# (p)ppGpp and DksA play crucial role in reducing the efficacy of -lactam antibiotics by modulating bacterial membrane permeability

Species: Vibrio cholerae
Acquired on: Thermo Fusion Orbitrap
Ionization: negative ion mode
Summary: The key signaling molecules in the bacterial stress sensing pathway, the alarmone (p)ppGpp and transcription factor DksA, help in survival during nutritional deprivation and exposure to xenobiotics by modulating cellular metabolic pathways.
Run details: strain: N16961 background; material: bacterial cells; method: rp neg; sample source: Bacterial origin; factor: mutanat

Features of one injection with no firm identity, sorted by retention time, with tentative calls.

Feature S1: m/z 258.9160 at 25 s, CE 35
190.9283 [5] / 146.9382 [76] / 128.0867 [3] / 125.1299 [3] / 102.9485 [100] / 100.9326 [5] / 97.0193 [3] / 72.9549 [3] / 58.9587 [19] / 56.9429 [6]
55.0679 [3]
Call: Reads as inorganic or metal-containing ion.

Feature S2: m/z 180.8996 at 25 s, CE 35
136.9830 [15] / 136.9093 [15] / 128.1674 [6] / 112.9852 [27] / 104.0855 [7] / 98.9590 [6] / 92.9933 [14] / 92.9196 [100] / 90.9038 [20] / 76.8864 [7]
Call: Reads as inorganic or metal-containing ion.

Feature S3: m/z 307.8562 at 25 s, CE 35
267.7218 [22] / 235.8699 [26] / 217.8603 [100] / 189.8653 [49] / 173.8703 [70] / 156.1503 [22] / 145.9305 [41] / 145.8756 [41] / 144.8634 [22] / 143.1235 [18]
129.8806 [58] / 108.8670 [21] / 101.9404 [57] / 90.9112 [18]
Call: Reads as inorganic or metal-containing ion.

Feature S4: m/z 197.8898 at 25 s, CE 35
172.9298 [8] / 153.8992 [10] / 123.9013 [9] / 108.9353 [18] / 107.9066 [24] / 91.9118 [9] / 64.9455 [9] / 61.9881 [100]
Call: Reads as inorganic or metal-containing ion. A better scan would help confirm this.

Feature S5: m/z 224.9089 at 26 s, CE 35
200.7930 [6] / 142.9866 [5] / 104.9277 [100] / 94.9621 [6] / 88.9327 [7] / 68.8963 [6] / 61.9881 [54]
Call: Reads as inorganic or metal-containing ion. A better scan would help confirm this.

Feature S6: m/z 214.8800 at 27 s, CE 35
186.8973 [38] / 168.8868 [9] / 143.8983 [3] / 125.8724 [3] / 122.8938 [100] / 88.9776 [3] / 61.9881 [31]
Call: Reads as inorganic or metal-containing ion. A better scan would help confirm this.

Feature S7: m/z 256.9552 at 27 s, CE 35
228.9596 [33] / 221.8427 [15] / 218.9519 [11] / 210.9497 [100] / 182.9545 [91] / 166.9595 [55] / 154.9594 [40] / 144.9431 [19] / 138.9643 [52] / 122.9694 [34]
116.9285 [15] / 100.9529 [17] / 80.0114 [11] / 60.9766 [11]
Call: Reads as inorganic or metal-containing ion.

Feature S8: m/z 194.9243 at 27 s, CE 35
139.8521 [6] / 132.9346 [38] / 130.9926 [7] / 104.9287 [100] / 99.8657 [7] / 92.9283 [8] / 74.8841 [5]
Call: Reads as inorganic or metal-containing ion.

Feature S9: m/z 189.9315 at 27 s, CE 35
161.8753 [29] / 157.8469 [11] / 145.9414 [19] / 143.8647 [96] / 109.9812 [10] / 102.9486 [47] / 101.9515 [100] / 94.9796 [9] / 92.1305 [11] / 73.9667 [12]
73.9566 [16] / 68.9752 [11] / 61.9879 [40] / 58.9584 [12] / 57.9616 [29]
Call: Reads as inorganic or metal-containing ion. The spectrum may be mixed.

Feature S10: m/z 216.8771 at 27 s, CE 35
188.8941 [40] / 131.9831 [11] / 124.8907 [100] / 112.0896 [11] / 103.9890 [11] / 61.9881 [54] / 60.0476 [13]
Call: Reads as inorganic or metal-containing ion.

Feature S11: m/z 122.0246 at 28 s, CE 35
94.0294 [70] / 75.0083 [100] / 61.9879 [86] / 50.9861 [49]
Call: Best ion formula, uncertain: C6H4NO2-. A better scan would help confirm this. Much of the strong signal is not assigned to this ion.

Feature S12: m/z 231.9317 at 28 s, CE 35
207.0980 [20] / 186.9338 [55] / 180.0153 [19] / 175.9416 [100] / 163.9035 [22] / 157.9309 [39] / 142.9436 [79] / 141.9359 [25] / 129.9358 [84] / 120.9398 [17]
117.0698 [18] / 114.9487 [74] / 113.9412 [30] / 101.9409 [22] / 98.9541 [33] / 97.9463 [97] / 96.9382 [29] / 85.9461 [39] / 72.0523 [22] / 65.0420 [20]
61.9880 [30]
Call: Reads as inorganic or metal-containing ion.

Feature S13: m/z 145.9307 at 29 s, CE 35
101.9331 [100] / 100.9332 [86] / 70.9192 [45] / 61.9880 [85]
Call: Reads as inorganic or metal-containing ion.

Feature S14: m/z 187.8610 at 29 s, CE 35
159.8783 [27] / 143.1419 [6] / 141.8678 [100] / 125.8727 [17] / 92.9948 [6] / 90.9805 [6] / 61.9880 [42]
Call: Reads as inorganic or metal-containing ion.

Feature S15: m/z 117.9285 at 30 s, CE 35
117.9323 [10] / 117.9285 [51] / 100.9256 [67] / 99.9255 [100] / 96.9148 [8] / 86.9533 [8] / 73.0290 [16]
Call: Reads as inorganic or metal-containing ion.
